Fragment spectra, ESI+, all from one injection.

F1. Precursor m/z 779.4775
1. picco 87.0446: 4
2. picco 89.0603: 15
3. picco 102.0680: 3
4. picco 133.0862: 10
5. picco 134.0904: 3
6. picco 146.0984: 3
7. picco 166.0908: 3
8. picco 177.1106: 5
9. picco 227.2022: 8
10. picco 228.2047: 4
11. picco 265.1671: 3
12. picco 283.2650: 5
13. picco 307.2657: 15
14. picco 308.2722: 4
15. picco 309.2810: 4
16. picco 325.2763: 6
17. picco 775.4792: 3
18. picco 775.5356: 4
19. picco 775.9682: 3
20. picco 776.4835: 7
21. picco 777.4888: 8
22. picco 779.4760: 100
Small ions: 89.0603 C4H9O2+, 87.0446 C4H7O2+. RT = 397 s

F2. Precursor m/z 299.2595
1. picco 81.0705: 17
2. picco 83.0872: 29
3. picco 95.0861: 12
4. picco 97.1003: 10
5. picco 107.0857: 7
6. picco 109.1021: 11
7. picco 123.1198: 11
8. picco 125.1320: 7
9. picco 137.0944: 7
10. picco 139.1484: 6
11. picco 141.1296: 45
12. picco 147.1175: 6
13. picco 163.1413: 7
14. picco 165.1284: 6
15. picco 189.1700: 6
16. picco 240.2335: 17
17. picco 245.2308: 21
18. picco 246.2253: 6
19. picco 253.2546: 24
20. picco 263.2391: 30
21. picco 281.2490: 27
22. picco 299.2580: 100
Neutral losses: H2O to 281.2490, 2 H2O to 263.2391, CH2O2 to 253.2546. Ion formula C18H35O3+; adduct and structure open. This scan alone may not settle the call. RT = 397 s

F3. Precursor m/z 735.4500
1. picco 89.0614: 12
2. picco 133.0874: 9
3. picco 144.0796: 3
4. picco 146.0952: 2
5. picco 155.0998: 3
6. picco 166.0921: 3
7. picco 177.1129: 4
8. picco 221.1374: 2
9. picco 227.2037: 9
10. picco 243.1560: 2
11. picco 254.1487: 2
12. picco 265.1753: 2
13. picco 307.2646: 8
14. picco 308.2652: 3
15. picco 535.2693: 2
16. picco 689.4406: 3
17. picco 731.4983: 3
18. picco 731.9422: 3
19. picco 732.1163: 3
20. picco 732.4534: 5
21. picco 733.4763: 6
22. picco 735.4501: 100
Neutral losses: CH2O2 to 689.4406. Tentative composition C35H68NaO14+. Another ion of the same compound would help confirm this. RT = 398 s

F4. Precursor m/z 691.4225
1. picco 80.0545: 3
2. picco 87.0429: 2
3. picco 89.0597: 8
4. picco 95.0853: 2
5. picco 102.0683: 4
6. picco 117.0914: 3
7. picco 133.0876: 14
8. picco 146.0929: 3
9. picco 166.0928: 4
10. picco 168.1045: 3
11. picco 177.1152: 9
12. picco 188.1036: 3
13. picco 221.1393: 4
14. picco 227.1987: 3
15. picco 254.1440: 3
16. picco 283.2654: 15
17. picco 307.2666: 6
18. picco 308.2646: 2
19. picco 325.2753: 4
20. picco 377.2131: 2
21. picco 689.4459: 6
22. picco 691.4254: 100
Tentative composition C33H64NaO13+. Another ion of the same compound would help confirm this. RT = 398 s

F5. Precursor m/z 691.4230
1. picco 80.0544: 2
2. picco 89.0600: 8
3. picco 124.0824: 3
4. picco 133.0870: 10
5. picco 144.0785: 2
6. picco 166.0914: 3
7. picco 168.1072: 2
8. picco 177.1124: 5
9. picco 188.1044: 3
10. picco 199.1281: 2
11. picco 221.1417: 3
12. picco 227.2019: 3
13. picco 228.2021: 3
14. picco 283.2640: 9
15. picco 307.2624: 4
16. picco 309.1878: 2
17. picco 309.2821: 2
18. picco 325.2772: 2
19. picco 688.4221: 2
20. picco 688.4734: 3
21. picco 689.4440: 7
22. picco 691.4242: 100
Tentative composition C33H64NaO13+. Another ion of the same compound would help confirm this. RT = 399 s

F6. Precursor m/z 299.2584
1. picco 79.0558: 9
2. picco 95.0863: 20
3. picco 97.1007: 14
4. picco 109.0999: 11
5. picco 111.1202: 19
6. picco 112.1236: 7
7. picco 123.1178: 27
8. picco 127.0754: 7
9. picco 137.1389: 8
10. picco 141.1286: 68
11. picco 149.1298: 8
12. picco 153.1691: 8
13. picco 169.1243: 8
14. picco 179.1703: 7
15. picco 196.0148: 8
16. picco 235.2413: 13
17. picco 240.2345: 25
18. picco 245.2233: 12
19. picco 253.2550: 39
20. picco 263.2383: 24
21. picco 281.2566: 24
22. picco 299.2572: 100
Neutral losses: CH2O2 + H2O to 235.2413. Ion formula C18H35O3+; adduct and structure open. This scan alone may not settle the call. RT = 399 s

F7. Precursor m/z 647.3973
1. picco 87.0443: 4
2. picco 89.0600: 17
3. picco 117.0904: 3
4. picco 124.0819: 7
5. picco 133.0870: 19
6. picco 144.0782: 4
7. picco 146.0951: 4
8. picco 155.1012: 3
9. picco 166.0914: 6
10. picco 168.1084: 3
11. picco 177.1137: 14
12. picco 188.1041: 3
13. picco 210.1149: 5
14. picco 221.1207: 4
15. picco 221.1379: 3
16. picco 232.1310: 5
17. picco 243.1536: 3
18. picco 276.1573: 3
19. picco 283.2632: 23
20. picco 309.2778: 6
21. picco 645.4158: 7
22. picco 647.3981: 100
Small ions: 89.0600 C4H9O2+, 87.0443 C4H7O2+. RT = 400 s

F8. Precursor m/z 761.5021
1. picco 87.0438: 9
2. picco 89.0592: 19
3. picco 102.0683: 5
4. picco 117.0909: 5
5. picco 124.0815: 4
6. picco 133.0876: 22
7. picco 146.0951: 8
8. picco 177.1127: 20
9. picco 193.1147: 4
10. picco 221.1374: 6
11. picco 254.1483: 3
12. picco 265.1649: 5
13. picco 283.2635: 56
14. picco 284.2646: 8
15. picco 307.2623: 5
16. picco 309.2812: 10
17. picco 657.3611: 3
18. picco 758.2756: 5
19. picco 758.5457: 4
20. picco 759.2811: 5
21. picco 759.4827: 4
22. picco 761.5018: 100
Tentative composition C40H73O13+. This scan alone may not settle the call. (p = 0.81). RT = 400 s

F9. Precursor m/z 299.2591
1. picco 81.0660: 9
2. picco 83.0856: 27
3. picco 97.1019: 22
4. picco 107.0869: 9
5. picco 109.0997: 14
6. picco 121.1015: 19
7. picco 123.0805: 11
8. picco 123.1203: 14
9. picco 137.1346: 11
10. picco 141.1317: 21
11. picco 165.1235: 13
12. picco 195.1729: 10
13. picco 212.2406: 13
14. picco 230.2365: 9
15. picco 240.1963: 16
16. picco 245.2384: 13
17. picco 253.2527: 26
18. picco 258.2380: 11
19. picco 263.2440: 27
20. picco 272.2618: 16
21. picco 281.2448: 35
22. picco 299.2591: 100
Neutral losses: CH2O2 to 253.2527. Ion formula C18H35O3+; adduct and structure open. RT = 400 s

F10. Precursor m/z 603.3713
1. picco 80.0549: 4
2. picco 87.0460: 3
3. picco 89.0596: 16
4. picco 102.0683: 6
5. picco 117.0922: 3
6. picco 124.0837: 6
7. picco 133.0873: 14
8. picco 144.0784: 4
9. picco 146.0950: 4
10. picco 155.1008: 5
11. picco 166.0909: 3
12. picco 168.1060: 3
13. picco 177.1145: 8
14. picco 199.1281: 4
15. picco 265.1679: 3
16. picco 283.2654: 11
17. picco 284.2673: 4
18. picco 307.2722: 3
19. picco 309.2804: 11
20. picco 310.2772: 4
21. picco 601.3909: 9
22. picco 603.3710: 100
Tentative composition C29H56NaO11+. Another ion of the same compound would help confirm this. RT = 401 s

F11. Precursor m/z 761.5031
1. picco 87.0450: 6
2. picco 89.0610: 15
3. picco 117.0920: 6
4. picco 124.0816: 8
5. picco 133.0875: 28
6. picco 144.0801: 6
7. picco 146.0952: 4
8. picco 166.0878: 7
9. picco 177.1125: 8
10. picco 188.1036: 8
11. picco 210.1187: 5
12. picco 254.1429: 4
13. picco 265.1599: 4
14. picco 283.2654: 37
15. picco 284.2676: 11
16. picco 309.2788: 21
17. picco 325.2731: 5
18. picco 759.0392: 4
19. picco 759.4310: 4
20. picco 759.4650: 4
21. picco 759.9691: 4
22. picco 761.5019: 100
Tentative composition C40H73O13+. This scan alone may not settle the call. RT = 401 s

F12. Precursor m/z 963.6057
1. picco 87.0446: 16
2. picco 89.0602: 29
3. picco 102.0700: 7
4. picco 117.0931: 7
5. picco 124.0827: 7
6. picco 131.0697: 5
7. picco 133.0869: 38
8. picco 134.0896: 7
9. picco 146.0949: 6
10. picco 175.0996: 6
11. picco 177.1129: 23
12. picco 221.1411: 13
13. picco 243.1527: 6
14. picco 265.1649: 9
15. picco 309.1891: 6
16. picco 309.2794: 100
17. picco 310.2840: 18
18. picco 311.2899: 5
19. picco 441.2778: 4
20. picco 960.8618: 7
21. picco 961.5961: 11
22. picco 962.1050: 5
Small ions: 89.0602 C4H9O2+, 87.0446 C4H7O2+. RT = 403 s

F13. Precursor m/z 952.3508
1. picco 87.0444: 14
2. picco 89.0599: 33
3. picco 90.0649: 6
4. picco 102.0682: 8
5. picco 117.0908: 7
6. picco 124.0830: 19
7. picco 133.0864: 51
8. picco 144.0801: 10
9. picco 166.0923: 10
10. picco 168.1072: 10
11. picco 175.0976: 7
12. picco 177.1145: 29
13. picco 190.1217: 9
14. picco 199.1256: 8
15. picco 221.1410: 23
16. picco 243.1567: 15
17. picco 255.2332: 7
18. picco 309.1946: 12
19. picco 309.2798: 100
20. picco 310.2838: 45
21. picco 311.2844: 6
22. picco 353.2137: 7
Small ions: 144.0801 C10H10N+, 89.0599 C4H9O2+, 87.0444 C4H7O2+. RT = 404 s

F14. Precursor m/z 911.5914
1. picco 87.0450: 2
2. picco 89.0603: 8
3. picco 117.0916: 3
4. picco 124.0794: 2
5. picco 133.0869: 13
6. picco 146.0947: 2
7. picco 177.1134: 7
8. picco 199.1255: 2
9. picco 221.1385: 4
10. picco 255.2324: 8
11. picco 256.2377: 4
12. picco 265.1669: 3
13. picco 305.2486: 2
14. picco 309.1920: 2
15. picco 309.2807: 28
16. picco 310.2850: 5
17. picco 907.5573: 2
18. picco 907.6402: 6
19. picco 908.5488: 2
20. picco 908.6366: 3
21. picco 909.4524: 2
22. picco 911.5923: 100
Ion formula C44H88NaO17+; adduct and structure open. Another ion of the same compound would help confirm this. RT = 406 s

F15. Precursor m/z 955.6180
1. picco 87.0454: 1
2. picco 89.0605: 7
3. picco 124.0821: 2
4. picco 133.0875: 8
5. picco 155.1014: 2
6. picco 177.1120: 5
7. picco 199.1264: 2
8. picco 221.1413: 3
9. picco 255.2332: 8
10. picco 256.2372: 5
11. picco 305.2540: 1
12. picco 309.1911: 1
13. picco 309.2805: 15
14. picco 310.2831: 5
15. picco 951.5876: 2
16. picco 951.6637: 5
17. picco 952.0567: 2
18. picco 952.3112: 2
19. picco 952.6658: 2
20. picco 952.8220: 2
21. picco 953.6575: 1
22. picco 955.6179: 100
Ion formula C46H92NaO18+; adduct and structure open. Another ion of the same compound would help confirm this. RT = 406 s

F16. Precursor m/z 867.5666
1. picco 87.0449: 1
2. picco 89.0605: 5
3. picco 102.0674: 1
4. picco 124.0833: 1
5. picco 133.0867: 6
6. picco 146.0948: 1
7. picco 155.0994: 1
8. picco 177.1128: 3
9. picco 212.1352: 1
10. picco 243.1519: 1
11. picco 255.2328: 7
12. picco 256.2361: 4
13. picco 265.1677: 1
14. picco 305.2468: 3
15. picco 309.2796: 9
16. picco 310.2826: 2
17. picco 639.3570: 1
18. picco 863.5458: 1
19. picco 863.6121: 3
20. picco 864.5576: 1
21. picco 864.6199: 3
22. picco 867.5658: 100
Tentatively CCCCCCCCCCCCCC(=O)OCCOCCOCCOCCOCCOCCOCCOCCOCCOCCOCCOCCOCCOCCO or a related isomer (C42H84O16, [M+Na]+). Another ion of the same compound would help confirm this. (p = 0.56). RT = 406 s

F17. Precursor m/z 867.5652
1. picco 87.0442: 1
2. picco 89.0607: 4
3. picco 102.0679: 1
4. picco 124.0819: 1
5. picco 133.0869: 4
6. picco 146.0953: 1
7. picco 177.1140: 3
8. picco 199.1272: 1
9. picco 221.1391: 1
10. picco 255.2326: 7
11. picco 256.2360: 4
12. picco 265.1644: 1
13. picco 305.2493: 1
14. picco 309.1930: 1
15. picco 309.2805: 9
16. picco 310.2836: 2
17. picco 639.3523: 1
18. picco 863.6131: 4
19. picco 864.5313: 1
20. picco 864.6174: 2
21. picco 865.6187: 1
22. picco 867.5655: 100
Small ions: 146.0953 C10H12N+, 87.0442 C4H7O2+. RT = 407 s

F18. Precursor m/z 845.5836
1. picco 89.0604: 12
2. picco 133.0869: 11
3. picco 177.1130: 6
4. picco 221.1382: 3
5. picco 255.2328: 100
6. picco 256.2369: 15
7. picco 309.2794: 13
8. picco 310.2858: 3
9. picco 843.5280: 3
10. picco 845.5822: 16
Tentatively CCCCCCCCCCCCCC(=O)OCCOCCOCCOCCOCCOCCOCCOCCOCCOCCOCCOCCOCCOCCO or a related isomer (C42H84O16, [M+H]+). (p = 0.61). RT = 407 s.
Ranked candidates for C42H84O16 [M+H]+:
  CCCCCCCCCCCCCC(=O)OCCOCCOCCOCCOCCOCCOCCOCCOCCOCCOCCOCCOCCOCCO: 61%
  other: 39%

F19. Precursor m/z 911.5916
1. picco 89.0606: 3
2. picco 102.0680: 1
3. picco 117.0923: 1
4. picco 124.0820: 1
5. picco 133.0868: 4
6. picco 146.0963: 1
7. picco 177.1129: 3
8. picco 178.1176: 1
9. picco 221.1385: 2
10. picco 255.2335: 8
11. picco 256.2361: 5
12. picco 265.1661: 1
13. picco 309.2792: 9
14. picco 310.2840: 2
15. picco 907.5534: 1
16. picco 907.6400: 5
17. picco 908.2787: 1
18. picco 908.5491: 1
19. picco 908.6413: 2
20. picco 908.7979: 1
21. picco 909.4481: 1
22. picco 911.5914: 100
Tentative composition C62H80NaO4+. Another ion of the same compound would help confirm this. RT = 408 s

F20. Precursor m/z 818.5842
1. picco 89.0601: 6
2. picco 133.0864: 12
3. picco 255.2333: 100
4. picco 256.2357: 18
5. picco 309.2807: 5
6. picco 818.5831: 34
Tentative composition C40H84NO15+. This scan alone may not settle the call. RT = 408 s

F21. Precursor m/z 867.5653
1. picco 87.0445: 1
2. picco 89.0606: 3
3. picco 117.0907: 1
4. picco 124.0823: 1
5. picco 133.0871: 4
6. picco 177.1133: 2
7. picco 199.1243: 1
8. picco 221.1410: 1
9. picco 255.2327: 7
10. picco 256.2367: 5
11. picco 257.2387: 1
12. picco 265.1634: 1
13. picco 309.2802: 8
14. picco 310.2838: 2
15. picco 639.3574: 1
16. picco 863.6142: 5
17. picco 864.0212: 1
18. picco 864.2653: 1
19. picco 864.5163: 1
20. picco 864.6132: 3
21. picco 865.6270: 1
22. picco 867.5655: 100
Small ions: 89.0606 C4H9O2+, 87.0445 C4H7O2+. RT = 409 s

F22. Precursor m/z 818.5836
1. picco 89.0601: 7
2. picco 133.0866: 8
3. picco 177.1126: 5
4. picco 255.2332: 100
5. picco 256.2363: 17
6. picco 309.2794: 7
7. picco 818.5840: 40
Ion formula C40H84NO15+; adduct and structure open. RT = 409 s

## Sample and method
Species: Homo sapiens
MS platform: maXis
Study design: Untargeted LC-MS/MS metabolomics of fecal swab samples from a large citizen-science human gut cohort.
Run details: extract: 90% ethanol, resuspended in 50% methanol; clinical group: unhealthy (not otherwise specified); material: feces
Project: AmericanGut3K dataset
